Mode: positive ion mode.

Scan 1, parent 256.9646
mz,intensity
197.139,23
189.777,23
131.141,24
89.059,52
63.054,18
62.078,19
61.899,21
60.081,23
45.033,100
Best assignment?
Small ions: 45.033 C2H5O+. Retention time: 574 s. Energy setting: 35.

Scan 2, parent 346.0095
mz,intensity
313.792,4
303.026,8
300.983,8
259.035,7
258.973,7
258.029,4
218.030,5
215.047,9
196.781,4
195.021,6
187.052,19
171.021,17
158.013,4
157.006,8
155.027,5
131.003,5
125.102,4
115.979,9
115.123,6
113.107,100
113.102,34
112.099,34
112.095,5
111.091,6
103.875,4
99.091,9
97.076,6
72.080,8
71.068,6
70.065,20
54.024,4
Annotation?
Likely metal adduct ion. A better scan would help confirm this. (p = 0.71). Retention time: 573 s. Energy setting: 35.

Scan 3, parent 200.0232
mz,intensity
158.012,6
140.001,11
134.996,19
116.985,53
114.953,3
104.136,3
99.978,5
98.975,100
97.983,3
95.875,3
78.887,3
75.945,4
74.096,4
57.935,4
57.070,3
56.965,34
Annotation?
Likely inorganic or metal-containing ion. (p = 0.80). Retention time: 573 s. Energy setting: 35.

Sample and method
Species: Homo sapiens
MS platform: Thermo Orbitrap Fusion Lumos Tribrid
Treatment: CD19 CAR T cell therapy
Method: HILIC positive
Clinical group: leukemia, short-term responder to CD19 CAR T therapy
Time: day 28 after CAR T infusion
Material: bone marrow serum
Run details: outcome: Short term responders
Dataset: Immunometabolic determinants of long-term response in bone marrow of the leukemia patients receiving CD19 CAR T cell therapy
